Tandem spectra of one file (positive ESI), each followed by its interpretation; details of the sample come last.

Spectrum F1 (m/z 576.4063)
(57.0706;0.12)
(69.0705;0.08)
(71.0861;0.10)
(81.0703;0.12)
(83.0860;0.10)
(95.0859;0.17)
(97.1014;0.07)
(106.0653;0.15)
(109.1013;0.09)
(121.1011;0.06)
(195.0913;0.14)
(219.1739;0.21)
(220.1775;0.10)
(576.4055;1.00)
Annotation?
By mass alone: 121.1011 C9H13+, 109.1013 C8H13+, 106.0653 C7H8N+, 97.1014 C7H13+, 95.0859 C7H11+, 83.0860 C6H11+, 81.0703 C6H9+, 71.0861 C5H11+. RT = 3405 s

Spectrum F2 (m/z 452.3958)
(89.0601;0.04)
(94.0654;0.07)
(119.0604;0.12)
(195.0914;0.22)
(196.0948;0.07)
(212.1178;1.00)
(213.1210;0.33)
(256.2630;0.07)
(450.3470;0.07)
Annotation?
By mass alone: 119.0604 C7H7N2+, 94.0654 C6H8N+. RT = 3407 s

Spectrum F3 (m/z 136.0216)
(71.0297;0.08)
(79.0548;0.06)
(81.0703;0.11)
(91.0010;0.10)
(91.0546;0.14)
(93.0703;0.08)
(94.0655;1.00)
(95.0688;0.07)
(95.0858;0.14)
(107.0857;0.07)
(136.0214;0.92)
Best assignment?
Tentative composition C7H6NS+. The call may need more than this one scan. Much of the strong signal is not assigned to this ion. RT = 3422 s

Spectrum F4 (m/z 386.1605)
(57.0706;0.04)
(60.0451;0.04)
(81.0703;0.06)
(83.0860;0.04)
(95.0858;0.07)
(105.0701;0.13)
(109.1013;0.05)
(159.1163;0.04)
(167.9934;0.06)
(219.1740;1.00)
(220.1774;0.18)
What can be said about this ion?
Tentative composition C22H28NOS2+. Class: Benzothiazoles. RT = 3408 s.
Assigned peaks: 219.1740 = C15H23O+; 167.9934 = C7H6NS2+; 159.1163 = C12H15+; 109.1013 = C8H13+; 105.0701 = C8H9+; 95.0858 = C7H11+; 83.0860 = C6H11+; 81.0703 = C6H9+; 60.0451 = C2H6NO+; 57.0706 = C4H9+

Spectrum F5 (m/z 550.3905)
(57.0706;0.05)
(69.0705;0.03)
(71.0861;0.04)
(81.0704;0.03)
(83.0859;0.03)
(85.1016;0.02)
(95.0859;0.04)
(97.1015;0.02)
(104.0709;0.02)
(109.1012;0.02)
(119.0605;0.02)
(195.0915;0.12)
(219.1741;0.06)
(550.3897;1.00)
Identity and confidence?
By mass alone: 119.0605 C7H7N2+, 109.1012 C8H13+, 104.0709 C4H10NO2+, 97.1015 C7H13+, 95.0859 C7H11+, 85.1016 C6H13+, 83.0859 C6H11+, 81.0704 C6H9+, 71.0861 C5H11+. RT = 3403 s

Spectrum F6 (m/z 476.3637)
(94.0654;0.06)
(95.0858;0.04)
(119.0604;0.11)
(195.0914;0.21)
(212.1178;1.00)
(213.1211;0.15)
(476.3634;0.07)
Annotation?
Tentative composition C31H46N3O+. RT = 3407 s.
Assigned peaks: 476.3634 = C31H46N3O+ (precursor); 212.1178 = C13H14N3+; 195.0914 = C13H11N2+; 119.0604 = C7H7N2+; 95.0858 = C7H11+; 94.0654 = C6H8N+

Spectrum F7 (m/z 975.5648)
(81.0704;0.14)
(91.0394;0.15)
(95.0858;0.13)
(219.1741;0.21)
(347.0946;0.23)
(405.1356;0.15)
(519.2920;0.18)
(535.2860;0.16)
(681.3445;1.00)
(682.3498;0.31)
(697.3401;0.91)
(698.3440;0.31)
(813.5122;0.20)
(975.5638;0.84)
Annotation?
Precursor loses C6H10O5 to 813.5122. By mass alone: 95.0858 C7H11+, 91.0394 C3H7O3+, 81.0704 C6H9+. RT = 3405 s

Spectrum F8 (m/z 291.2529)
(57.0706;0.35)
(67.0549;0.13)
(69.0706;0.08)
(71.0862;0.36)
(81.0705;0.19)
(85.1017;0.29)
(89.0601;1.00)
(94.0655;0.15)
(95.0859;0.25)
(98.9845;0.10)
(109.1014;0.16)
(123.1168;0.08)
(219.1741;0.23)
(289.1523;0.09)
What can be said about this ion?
Tentatively 2-[2-(2-decoxyethoxy)ethoxy]ethanol, CCCCCCCCCCOCCOCCOCCO or a related isomer (C16H34O4, [M+H]+). Class: Organooxygen compounds. RT = 3414 s.
Assigned peaks: 123.1168 = C9H15+; 109.1014 = C8H13+; 95.0859 = C7H11+; 85.1017 = C6H13+; 81.0705 = C6H9+; 71.0862 = C5H11+; 69.0706 = C5H9+; 67.0549 = C5H7+; 57.0706 = C4H9+
Chance of each structure for C16H34O4 [M+H]+: 2-[2-(2-decoxyethoxy)ethoxy]ethanol, CCCCCCCCCCOCCOCCOCCO, p=24%; other, p=76%

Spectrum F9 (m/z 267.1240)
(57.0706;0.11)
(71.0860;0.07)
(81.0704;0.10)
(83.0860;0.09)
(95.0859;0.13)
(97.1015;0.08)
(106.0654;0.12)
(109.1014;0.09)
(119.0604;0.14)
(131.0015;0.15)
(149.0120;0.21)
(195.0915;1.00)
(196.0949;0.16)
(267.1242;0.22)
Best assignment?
Ranked ion formulas (unconfirmed): C15H15N4O+ (score 0.76, explains 63%). Top candidate: [M+H]+ of C15H14N4O. If C15H15N4O+: main product ions: 195.0915 C13H11N2+, 119.0604 C7H7N2+, 106.0654 C7H8N+, 95.0859 C7H11+, 81.0704 C6H9+, 57.0706 C4H9+. RT = 3411 s

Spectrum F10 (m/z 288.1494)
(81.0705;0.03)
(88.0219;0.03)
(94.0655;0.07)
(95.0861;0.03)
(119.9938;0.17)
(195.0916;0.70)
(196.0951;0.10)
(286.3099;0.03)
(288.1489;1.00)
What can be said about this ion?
Tentatively Triphenylguanidine, c1ccc(N=C(Nc2ccccc2)Nc2ccccc2)cc1 or a related isomer (C19H17N3, [M+H]+). Class: Benzene and substituted derivatives. RT = 3401 s.
Assigned peaks: 288.1489 = C19H18N3+ (precursor); 195.0916 = C13H11N2+ (C6H7N lost); 95.0861 = C7H11+; 94.0655 = C6H8N+; 81.0705 = C6H9+
Chance of each structure for C19H17N3 [M+H]+: Triphenylguanidine, c1ccc(N=C(Nc2ccccc2)Nc2ccccc2)cc1, p=45%; C.I. Basic Red 9, N=C1C=CC(=C(c2ccc(N)cc2)c2ccc(N)cc2)C=C1, p=3%; other, p=52%

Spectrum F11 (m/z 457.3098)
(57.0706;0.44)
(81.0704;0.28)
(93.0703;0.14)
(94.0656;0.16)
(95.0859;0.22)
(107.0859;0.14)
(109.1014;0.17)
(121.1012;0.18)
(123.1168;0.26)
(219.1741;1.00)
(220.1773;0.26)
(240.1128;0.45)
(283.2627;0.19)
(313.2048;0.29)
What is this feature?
By mass alone: 123.1168 C9H15+, 121.1012 C9H13+, 109.1014 C8H13+, 107.0859 C8H11+, 95.0859 C7H11+, 94.0656 C6H8N+, 93.0703 C7H9+, 81.0704 C6H9+. RT = 3401 s

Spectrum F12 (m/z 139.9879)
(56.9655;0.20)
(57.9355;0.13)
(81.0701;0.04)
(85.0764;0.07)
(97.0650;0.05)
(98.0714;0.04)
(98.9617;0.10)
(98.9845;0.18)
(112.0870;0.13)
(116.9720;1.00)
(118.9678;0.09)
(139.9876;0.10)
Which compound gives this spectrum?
Reads as inorganic or metal-containing ion. RT = 3406 s

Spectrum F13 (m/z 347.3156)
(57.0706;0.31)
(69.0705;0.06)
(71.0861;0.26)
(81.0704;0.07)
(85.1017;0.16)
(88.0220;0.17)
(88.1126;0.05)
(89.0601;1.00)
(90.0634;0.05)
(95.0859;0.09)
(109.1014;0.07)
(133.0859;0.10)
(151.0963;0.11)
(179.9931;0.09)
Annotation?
Tentatively 2-[2-(2-tetradecoxyethoxy)ethoxy]ethanol, CCCCCCCCCCCCCCOCCOCCOCCO or a related isomer (C20H42O4, [M+H]+). Class: Organooxygen compounds. RT = 3423 s.
Assigned peaks: 151.0963 = C6H15O4+; 109.1014 = C8H13+; 95.0859 = C7H11+; 85.1017 = C6H13+; 81.0704 = C6H9+; 71.0861 = C5H11+; 69.0705 = C5H9+; 57.0706 = C4H9+
Chance of each structure for C20H42O4 [M+H]+: 2-[2-(2-tetradecoxyethoxy)ethoxy]ethanol, CCCCCCCCCCCCCCOCCOCCOCCO, p=50%; other, p=50%

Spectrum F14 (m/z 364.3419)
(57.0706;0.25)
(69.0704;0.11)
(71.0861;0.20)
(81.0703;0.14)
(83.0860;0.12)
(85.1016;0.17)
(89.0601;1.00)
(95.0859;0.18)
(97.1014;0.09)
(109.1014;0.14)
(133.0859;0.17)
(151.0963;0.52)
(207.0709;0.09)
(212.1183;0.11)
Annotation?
Tentatively 2-[2-(2-tetradecoxyethoxy)ethoxy]ethanol, CCCCCCCCCCCCCCOCCOCCOCCO or a related isomer (C20H42O4, [M+NH4]+). Class: Organooxygen compounds. RT = 3407 s.
Assigned peaks: 151.0963 = C6H15O4+; 109.1014 = C8H13+; 97.1014 = C7H13+; 95.0859 = C7H11+; 85.1016 = C6H13+; 83.0860 = C6H11+; 81.0703 = C6H9+; 71.0861 = C5H11+; 69.0704 = C5H9+; 57.0706 = C4H9+
Chance of each structure for C20H42O4 [M+NH4]+: 2-[2-(2-tetradecoxyethoxy)ethoxy]ethanol, CCCCCCCCCCCCCCOCCOCCOCCO, p=36%; other, p=64%

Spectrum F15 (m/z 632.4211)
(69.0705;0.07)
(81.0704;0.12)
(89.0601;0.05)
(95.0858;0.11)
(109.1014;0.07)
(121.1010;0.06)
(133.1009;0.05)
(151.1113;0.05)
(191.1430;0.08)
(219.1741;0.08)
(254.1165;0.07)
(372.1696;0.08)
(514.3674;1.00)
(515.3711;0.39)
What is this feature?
By mass alone: 133.1009 C10H13+, 121.1010 C9H13+, 109.1014 C8H13+, 95.0858 C7H11+, 89.0601 C4H9O2+, 81.0704 C6H9+. RT = 3415 s

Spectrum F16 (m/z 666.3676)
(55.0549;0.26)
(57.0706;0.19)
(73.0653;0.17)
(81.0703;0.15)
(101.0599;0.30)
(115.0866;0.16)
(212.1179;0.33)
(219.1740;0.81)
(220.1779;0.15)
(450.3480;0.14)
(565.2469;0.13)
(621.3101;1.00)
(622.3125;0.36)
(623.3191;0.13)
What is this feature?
Precursor loses C2H7N to 621.3101. By mass alone: 115.0866 C5H11N2O+, 101.0599 C5H9O2+, 81.0703 C6H9+, 73.0653 C4H9O+. RT = 3405 s

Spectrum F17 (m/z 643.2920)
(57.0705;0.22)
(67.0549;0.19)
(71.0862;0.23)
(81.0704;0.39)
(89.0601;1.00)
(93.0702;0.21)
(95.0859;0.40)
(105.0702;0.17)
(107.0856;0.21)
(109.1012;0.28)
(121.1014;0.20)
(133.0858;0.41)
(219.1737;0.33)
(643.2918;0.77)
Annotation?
By mass alone: 133.0858 C6H13O3+, 121.1014 C9H13+, 109.1012 C8H13+, 107.0856 C8H11+, 105.0702 C8H9+, 95.0859 C7H11+, 93.0702 C7H9+, 89.0601 C4H9O2+, 81.0704 C6H9+. Often a marker: 133.0858 (polyethylene glycol unit), 89.0601 (polyethylene glycol unit); isomers are possible. RT = 3404 s

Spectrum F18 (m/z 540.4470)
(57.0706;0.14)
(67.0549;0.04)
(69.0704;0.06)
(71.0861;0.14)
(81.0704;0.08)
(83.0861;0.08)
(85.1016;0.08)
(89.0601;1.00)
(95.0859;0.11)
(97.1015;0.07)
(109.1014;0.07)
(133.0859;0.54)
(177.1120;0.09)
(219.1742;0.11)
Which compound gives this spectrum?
C28H62NO8+; most likely C28H58O8 as [M+NH4]+. No structure assigned. Class: Organooxygen compounds. RT = 3404 s.
Assigned peaks: 219.1742 = C15H23O+; 109.1014 = C8H13+; 97.1015 = C7H13+; 95.0859 = C7H11+; 85.1016 = C6H13+; 83.0861 = C6H11+; 81.0704 = C6H9+; 71.0861 = C5H11+; 69.0704 = C5H9+; 67.0549 = C5H7+; 57.0706 = C4H9+
Chance of each structure for C28H58O8 [M+NH4]+: CCCCCCCCCCCCCCOCCOCCOCCOCCOCCOCCOCCO, p=20%; CCCCCCCCCCCCC(C)OCCOCCOCCOCCOCCOCCOCCO (in silico), p=8%; other, p=72%

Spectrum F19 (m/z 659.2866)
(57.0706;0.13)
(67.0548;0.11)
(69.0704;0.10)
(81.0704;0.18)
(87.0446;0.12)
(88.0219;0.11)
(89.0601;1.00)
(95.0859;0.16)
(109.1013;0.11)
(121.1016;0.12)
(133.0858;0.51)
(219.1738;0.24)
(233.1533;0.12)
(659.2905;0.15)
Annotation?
By mass alone: 133.0858 C6H13O3+, 121.1016 C9H13+, 109.1013 C8H13+, 95.0859 C7H11+, 89.0601 C4H9O2+, 87.0446 C4H7O2+, 81.0704 C6H9+, 69.0704 C5H9+. Often a marker: 133.0858 (polyethylene glycol unit), 89.0601 (polyethylene glycol unit); isomers are possible. RT = 3402 s

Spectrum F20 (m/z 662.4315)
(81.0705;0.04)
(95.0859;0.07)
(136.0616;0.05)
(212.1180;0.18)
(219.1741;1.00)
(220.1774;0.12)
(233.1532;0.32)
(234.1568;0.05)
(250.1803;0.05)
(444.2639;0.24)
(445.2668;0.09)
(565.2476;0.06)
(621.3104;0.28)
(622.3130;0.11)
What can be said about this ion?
Tentative composition C30H64NO14+. The call may need more than this one scan. RT = 3413 s.
Assigned peaks: 250.1803 = C15H24NO2+; 233.1532 = C15H21O2+; 219.1741 = C15H23O+; 95.0859 = C7H11+; 81.0705 = C6H9+
Chance of each structure for C30H60O14 [M+NH4]+: C=CCOCCOCCOCCOCCOCCOCCOCCOCCOCCOCCOCCOCCOCCOC, p=10%; other, p=90%

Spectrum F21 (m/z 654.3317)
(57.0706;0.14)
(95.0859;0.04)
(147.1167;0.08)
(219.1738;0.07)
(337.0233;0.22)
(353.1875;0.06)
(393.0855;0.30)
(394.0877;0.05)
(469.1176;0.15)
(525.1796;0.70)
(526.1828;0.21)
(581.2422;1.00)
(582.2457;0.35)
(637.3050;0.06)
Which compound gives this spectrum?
Tentative composition C33H54NO8P2+. The call may need more than this one scan. RT = 3409 s.
Assigned peaks: 637.3050 = C33H51O8P2+ (NH3 lost); 581.2422 = C29H43O8P2+ (C4H11N lost); 525.1796 = C25H35O8P2+; 469.1176 = C21H27O8P2+; 393.0855 = C15H23O8P2+; 353.1875 = C19H30O4P+; 337.0233 = C11H15O8P2+; 219.1738 = C15H23O+; 147.1167 = C11H15+; 95.0859 = C7H11+; 57.0706 = C4H9+
Chance of each structure for C33H50O8P2 [M+NH4]+: CC(C)(C)c1ccc(OP2(=O)OCC3(CO2)COP(=O)(Oc2ccc(C(C)(C)C)cc2C(C)(C)C)OC3)c(C(C)(C)C)c1, p=34%; other, p=66%

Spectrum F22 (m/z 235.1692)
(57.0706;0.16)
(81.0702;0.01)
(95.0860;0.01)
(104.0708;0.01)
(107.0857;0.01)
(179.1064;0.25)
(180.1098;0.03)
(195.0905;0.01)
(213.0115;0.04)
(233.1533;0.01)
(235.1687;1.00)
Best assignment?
Tentatively 3,5-Ditert-butyl-4-hydroxybenzaldehyde, CC(C)(C)c1cc(C=O)cc(C(C)(C)C)c1O or a related isomer (C15H22O2, [M+H]+). RT = 3420 s.
Assigned peaks: 235.1687 = C15H23O2+ (precursor); 179.1064 = C11H15O2+ (C4H8 lost); 107.0857 = C8H11+; 95.0860 = C7H11+; 81.0702 = C6H9+; 57.0706 = C4H9+
Chance of each structure for C15H22O2 [M+H]+: 3,5-Ditert-butyl-4-hydroxybenzaldehyde, CC(C)(C)c1cc(C=O)cc(C(C)(C)C)c1O, p=42%; 3,5-Di-tert-butylsalicylaldehyde, CC(C)(C)c1cc(C=O)c(O)c(C(C)(C)C)c1, p=6%; other, p=52%

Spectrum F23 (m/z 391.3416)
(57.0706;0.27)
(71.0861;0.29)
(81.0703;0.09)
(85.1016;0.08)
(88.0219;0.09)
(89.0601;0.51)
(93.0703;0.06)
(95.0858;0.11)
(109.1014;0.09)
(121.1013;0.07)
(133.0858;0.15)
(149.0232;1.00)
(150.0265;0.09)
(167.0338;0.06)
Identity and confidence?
Tentative composition C22H47O5+. RT = 3420 s.
Assigned peaks: 121.1013 = C9H13+; 109.1014 = C8H13+; 95.0858 = C7H11+; 93.0703 = C7H9+; 85.1016 = C6H13+; 81.0703 = C6H9+; 71.0861 = C5H11+; 57.0706 = C4H9+
Chance of each structure for C22H46O5 [M+H]+: 2-[2-[2-(2-tetradecoxyethoxy)ethoxy]ethoxy]ethanol, CCCCCCCCCCCCCCOCCOCCOCCOCCO, p=34%; other, p=66%

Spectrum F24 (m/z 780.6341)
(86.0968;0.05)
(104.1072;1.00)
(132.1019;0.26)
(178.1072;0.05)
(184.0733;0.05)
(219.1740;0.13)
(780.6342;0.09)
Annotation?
C46H86NO8+; most likely C46H86NO8 as [M]+. No structure assigned. Class: Glycerolipids. RT = 3405 s.
Assigned peaks: 780.6342 = C46H86NO8+ (precursor); 219.1740 = C15H23O+; 178.1072 = C7H16NO4+; 132.1019 = C6H14NO2+; 104.1072 = C5H14NO+; 86.0968 = C5H12N+

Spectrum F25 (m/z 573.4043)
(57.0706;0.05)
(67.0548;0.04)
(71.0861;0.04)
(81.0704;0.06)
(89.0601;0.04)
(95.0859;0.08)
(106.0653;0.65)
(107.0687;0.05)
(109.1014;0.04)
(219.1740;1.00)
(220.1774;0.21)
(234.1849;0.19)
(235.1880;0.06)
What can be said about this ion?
By mass alone: 106.0653 C7H8N+, 95.0859 C7H11+, 81.0704 C6H9+. RT = 3408 s

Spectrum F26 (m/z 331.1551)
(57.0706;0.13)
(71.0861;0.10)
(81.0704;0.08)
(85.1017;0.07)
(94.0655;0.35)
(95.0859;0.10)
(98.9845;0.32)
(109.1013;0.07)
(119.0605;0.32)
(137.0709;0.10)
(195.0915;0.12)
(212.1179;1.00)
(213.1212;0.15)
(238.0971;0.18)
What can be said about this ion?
Tentative composition C20H19N4O+. Class: Benzene and substituted derivatives. RT = 3398 s.
Assigned peaks: 238.0971 = C14H12N3O+ (C6H7N lost); 212.1179 = C13H14N3+; 195.0915 = C13H11N2+; 137.0709 = C7H9N2O+; 119.0605 = C7H7N2+; 109.1013 = C8H13+; 95.0859 = C7H11+; 94.0655 = C6H8N+; 81.0704 = C6H9+; 71.0861 = C5H11+; 57.0706 = C4H9+
Chance of each structure for C20H18N4O [M+H]+: 1-(N,N'-diphenylcarbamimidoyl)-3-phenylurea, O=C(NC(=Nc1ccccc1)Nc1ccccc1)Nc1ccccc1, p=34%; other, p=66%

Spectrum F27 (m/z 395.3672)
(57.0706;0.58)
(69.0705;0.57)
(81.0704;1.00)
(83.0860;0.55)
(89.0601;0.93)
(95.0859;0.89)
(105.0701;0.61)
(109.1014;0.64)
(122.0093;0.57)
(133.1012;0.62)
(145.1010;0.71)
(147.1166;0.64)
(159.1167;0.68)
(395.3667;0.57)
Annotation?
C29H47+; most likely C29H50O2 as [M+H-2H2O]+. No structure assigned. Class: Steroids and steroid derivatives. RT = 3400 s.
Assigned peaks: 395.3667 = C29H47+ (precursor); 159.1167 = C12H15+; 147.1166 = C11H15+; 145.1010 = C11H13+; 133.1012 = C10H13+; 109.1014 = C8H13+; 105.0701 = C8H9+; 95.0859 = C7H11+; 83.0860 = C6H11+; 81.0704 = C6H9+; 69.0705 = C5H9+; 57.0706 = C4H9+

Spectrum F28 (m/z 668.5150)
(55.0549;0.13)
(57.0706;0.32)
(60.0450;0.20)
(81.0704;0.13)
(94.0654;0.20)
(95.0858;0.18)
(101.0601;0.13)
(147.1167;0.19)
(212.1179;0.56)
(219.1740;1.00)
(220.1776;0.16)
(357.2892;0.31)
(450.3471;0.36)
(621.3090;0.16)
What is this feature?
By mass alone: 147.1167 C11H15+, 101.0601 C5H9O2+, 95.0858 C7H11+, 94.0654 C6H8N+, 81.0704 C6H9+. RT = 3408 s

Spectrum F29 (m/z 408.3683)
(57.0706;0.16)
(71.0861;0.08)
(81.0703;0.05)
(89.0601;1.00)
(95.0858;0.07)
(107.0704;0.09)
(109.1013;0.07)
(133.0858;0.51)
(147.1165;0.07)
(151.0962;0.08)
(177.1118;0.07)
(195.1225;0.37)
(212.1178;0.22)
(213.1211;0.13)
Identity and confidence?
Tentatively 2-[2-[2-(2-tetradecoxyethoxy)ethoxy]ethoxy]ethanol, CCCCCCCCCCCCCCOCCOCCOCCOCCO or a related isomer (C22H46O5, [M+NH4]+). Class: Organooxygen compounds. RT = 3400 s.
Assigned peaks: 195.1225 = C8H19O5+; 151.0962 = C6H15O4+; 147.1165 = C11H15+; 109.1013 = C8H13+; 107.0704 = C4H11O3+; 95.0858 = C7H11+; 81.0703 = C6H9+; 71.0861 = C5H11+; 57.0706 = C4H9+
Chance of each structure for C22H46O5 [M+NH4]+: 2-[2-[2-(2-tetradecoxyethoxy)ethoxy]ethoxy]ethanol, CCCCCCCCCCCCCCOCCOCCOCCOCCO, p=60%; other, p=40%

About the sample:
Sample origin: Nelumbo nucifera
MS platform: Q Exactive
Study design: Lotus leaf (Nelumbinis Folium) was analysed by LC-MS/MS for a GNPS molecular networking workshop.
Sample: material: leaf; method: Q Exactive
Study: Workshop molecular network
MassIVE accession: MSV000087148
